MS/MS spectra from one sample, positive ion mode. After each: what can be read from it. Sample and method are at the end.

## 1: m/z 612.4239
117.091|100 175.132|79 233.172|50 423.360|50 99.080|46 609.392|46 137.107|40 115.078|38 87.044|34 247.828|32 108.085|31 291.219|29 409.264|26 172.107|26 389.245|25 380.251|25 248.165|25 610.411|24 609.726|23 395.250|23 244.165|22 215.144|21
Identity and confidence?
Low-mass fragments fit 172.107 C7H14N3O2+, 137.107 C8H13N2+, 117.091 C6H13O2+, 87.044 C4H7O2+. No confident formula. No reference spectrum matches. Eluted at 8.7 min.

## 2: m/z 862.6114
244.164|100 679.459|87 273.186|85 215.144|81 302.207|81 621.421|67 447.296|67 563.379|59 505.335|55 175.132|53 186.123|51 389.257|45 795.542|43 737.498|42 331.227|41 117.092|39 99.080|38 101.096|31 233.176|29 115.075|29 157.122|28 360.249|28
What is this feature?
Low-mass fragments fit 157.122 C9H17O2+, 117.092 C6H13O2+, 101.096 C6H13O+, 99.080 C6H11O+. No confident formula. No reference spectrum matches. Eluted at 8.8 min.

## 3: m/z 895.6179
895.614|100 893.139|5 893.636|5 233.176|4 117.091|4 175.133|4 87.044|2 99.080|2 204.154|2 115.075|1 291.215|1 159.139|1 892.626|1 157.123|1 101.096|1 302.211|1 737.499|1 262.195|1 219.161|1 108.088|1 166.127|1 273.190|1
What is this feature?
Low-mass fragments fit 157.123 C9H17O2+, 117.091 C6H13O2+, 115.075 C6H11O2+, 99.080 C6H11O+, 87.044 C4H7O2+. No confident formula. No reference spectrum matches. Eluted at 8.7 min.

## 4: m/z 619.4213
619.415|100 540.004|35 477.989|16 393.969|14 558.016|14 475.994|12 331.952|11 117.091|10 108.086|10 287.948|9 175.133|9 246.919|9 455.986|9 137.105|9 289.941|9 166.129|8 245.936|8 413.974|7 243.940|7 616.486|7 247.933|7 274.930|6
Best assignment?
Low-mass fragments fit 117.091 C6H13O2+. No confident formula. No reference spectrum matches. Eluted at 8.7 min.

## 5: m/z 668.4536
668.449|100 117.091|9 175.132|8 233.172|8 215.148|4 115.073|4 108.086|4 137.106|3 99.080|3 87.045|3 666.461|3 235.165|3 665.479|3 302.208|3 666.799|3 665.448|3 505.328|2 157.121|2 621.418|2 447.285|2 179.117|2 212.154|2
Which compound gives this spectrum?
Low-mass fragments fit 117.091 C6H13O2+, 87.045 C4H7O2+. No confident formula. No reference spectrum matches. Eluted at 8.7 min.

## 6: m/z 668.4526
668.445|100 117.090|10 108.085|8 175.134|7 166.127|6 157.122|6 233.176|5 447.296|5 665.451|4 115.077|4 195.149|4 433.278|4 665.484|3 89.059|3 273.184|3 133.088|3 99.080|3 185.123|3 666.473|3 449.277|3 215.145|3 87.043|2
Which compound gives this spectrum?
Low-mass fragments fit 157.122 C9H17O2+, 89.059 C4H9O2+, 87.043 C4H7O2+. Often a marker: 89.059 (polyethylene glycol unit); isomers are possible. No confident formula. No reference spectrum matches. Eluted at 8.7 min.

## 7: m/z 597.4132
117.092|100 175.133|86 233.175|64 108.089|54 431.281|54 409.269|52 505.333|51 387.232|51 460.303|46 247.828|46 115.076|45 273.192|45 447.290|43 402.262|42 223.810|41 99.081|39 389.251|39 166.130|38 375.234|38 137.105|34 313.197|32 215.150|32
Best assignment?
Low-mass fragments fit 117.092 C6H13O2+. No confident formula. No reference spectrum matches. Eluted at 8.7 min.

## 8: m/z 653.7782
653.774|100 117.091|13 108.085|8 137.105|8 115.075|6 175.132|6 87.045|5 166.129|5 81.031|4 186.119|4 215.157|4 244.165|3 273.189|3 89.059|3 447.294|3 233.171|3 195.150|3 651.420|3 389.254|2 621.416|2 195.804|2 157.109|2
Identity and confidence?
Low-mass fragments fit 117.091 C6H13O2+, 89.059 C4H9O2+. Often a marker: 89.059 (polyethylene glycol unit); isomers are possible. No confident formula. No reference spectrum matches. Eluted at 8.8 min.

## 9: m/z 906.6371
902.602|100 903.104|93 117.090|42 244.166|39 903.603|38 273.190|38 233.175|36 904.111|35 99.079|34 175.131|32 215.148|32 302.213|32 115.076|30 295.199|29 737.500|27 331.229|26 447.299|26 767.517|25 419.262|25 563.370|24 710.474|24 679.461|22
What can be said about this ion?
Low-mass fragments fit 115.076 C6H11O2+. No confident formula. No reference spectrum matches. Eluted at 8.7 min.

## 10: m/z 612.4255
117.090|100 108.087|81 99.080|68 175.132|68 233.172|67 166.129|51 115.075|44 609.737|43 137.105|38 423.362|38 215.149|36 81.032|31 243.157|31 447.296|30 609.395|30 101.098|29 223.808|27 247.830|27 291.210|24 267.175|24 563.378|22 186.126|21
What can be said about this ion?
Low-mass fragments fit 99.080 C6H11O+. No confident formula. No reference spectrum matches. Eluted at 8.7 min.

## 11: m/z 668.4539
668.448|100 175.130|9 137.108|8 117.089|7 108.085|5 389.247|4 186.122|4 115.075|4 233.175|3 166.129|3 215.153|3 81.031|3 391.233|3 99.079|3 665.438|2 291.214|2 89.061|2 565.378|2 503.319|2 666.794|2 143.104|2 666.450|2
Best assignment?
Low-mass fragments fit 137.108 C8H13N2+, 115.075 C6H11O2+. No confident formula. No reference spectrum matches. Eluted at 8.7 min.

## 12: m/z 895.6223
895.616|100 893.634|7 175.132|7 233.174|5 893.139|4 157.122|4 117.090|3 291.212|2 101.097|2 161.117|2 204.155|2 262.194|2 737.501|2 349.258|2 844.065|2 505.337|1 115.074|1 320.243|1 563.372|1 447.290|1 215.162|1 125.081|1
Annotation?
Low-mass fragments fit 161.117 C8H17O3+, 157.122 C9H17O2+, 101.097 C6H13O+. No confident formula. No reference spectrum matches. Eluted at 8.7 min.

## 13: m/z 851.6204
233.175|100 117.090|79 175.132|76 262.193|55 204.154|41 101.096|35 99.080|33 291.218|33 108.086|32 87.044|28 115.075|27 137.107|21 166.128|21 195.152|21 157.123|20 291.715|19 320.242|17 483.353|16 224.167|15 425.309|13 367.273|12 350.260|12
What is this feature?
Low-mass fragments fit 157.123 C9H17O2+, 137.107 C8H13N2+, 101.096 C6H13O+, 87.044 C4H7O2+. No confident formula. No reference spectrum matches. Eluted at 8.8 min.

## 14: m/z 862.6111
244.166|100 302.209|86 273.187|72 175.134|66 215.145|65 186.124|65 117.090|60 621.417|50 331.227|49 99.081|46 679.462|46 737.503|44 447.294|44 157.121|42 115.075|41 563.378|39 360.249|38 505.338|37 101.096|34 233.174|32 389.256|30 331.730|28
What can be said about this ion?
Low-mass fragments fit 115.075 C6H11O2+, 101.096 C6H13O+. No confident formula. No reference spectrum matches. Eluted at 8.8 min.

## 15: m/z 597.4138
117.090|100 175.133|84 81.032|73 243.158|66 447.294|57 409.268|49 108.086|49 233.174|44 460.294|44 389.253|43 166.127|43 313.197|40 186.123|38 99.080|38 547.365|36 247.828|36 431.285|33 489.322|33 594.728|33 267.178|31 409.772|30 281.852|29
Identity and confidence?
Low-mass fragments fit 99.080 C6H11O+. No confident formula. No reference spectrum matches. Eluted at 8.7 min.

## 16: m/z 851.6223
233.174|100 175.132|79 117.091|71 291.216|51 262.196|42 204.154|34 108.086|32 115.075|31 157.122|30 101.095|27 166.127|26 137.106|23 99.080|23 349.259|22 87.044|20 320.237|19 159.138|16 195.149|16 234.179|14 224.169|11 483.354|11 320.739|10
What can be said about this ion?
Low-mass fragments fit 137.106 C8H13N2+, 117.091 C6H13O2+, 115.075 C6H11O2+, 99.080 C6H11O+, 87.044 C4H7O2+. No confident formula. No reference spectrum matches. Eluted at 8.8 min.

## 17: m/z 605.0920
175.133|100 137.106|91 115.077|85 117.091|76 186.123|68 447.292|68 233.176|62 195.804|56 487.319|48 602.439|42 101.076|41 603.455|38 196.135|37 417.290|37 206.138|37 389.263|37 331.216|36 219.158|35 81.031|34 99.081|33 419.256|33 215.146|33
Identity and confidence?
Low-mass fragments fit 117.091 C6H13O2+, 99.081 C6H11O+. No confident formula. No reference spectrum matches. Eluted at 8.6 min.

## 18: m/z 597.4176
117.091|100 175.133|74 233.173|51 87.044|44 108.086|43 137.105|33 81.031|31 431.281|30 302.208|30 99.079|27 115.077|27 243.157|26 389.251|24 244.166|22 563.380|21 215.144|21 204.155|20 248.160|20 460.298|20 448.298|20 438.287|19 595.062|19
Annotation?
Low-mass fragments fit 117.091 C6H13O2+, 87.044 C4H7O2+. No confident formula. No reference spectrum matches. Eluted at 8.7 min.

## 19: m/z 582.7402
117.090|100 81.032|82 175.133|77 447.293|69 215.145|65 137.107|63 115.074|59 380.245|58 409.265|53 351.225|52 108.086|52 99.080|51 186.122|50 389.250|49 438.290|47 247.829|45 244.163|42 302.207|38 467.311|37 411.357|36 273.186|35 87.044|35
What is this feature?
Low-mass fragments fit 137.107 C8H13N2+, 99.080 C6H11O+, 87.044 C4H7O2+. No confident formula. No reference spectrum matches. Eluted at 8.8 min.

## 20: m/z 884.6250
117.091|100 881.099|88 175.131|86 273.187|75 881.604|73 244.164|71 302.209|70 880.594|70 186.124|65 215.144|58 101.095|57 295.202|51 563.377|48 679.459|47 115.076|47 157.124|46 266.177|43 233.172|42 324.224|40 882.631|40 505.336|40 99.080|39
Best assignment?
Low-mass fragments fit 117.091 C6H13O2+, 99.080 C6H11O+. No confident formula. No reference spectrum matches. Eluted at 8.7 min.

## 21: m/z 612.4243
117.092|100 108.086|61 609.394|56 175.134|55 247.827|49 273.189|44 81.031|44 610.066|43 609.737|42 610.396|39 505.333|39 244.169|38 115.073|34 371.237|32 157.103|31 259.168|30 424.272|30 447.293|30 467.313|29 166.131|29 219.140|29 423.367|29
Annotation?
No confident formula. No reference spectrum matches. Eluted at 8.7 min.

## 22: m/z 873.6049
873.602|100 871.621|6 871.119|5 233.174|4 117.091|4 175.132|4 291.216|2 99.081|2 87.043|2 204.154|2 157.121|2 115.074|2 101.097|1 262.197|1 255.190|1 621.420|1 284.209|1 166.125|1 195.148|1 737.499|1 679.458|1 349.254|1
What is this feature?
Low-mass fragments fit 117.091 C6H13O2+, 101.097 C6H13O+, 87.043 C4H7O2+. No confident formula. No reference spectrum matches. Eluted at 8.8 min.
